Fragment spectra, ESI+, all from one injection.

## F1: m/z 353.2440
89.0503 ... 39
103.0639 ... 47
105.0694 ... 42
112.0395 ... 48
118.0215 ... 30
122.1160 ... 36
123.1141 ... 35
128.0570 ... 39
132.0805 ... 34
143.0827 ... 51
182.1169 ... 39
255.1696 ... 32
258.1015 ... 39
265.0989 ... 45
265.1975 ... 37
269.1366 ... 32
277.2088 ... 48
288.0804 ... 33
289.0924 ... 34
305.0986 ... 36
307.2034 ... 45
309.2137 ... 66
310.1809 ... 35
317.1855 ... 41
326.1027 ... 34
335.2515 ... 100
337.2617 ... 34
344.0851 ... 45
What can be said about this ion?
Mass differences fit C2H6O to 307.2034. Fragments with one fitting formula: 112.0395 C5H6NO2+. No confident formula. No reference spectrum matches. Eluted at 1180 s.

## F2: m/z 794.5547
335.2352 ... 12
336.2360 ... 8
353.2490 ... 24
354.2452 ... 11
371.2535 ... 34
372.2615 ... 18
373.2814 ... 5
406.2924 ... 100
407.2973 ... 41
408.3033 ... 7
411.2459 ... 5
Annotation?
Best ion formula, uncertain: C48H76NO8+. Another ion of the same compound would help confirm this. (p = 0.73). Eluted at 1181 s.
Peaks: 335.2352: C24H31O+; 336.2360: C16H34NO6+; 371.2535: C24H35O3+; 406.2924: C24H40NO4+

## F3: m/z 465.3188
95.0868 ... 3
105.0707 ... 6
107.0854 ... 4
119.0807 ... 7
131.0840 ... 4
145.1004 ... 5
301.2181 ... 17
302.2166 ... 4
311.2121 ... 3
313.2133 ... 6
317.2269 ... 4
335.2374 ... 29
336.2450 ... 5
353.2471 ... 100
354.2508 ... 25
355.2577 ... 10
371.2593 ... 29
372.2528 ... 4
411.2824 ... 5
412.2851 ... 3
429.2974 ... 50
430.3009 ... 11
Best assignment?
Mass differences fit 2 H2O to 429.2974. No confident formula. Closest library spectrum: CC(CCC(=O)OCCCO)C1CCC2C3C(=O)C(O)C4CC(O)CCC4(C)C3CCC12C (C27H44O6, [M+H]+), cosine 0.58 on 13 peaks; too weak to name it. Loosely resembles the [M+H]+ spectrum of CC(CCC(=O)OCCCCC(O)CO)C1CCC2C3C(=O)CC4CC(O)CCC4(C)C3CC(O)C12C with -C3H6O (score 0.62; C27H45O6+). Eluted at 1204 s.

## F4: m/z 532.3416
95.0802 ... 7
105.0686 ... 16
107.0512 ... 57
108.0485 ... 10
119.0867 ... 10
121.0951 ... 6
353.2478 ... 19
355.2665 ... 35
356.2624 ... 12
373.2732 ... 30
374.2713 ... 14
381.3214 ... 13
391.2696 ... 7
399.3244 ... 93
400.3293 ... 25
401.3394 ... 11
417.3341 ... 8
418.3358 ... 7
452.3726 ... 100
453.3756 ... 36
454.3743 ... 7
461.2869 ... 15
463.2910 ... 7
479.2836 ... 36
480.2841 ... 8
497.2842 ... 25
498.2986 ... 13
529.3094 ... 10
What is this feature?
Mass differences fit HPO3 to 452.3726. Fragments with one fitting formula: 121.0951 C4H13N2O2+. No confident formula. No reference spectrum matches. Eluted at 1213 s.

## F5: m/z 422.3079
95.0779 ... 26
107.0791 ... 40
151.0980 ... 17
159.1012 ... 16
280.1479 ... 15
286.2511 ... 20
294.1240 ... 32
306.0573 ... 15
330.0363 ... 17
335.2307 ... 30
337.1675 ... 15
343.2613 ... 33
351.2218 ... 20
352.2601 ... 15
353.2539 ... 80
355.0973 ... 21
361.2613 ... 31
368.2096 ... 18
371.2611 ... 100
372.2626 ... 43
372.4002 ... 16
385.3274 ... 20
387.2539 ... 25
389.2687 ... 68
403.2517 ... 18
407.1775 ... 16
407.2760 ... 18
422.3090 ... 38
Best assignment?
Fragments with one fitting formula: 107.0791 C3H11N2O2+. No confident formula. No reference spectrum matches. Eluted at 1214 s.

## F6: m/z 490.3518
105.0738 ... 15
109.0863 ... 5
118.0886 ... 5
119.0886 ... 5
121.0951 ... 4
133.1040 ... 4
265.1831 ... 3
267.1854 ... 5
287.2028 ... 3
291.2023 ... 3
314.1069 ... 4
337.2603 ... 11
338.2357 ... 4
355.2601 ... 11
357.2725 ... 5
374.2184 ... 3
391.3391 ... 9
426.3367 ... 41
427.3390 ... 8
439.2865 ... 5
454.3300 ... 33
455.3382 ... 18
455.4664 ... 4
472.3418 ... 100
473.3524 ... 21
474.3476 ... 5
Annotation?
Mass differences fit H2O to 472.3418, 2 H2O to 454.3300, CH2O2 + H2O to 426.3367. No confident formula. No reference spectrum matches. Eluted at 1216 s.

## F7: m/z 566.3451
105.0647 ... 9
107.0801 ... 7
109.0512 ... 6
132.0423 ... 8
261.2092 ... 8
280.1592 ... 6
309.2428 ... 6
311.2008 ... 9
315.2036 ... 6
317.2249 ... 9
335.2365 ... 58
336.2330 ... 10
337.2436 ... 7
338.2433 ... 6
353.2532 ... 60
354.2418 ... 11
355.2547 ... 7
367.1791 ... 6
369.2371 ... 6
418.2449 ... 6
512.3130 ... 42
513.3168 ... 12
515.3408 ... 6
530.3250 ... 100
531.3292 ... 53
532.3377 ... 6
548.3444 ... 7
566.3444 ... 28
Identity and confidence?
Mass differences fit 2 H2O to 530.3250, 3 H2O to 512.3130. No confident formula. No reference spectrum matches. Eluted at 1229 s.

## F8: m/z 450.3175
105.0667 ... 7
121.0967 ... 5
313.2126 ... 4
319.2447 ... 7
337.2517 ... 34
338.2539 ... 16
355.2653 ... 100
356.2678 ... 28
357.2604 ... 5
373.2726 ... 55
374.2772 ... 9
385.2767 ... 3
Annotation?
Likely formula C26H40O5 ([M+NH4]+, ion C26H44NO5+). Class: Steroids and steroid derivatives. (p = 0.77). Eluted at 1238 s.
Peaks: 319.2447: C17H35O5+; 337.2517: C24H33O+; 355.2653: C24H35O2+ (C2H9NO3 lost); 357.2604: C20H37O5+ (C6H7N lost); 373.2726: C24H37O3+ (C2H7NO2 lost)

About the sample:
Organism or sample type: Bacteria (unidentified marine isolate)
Acquired on: micrOTOF-Q II
Extract: ethyl acetate
Insecticidal activity class: C
Medium: A1 liquid medium
Method: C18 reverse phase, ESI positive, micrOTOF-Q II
Material: bacterial culture extract
Project: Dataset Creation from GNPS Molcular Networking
Keywords: Marine, Bacteria
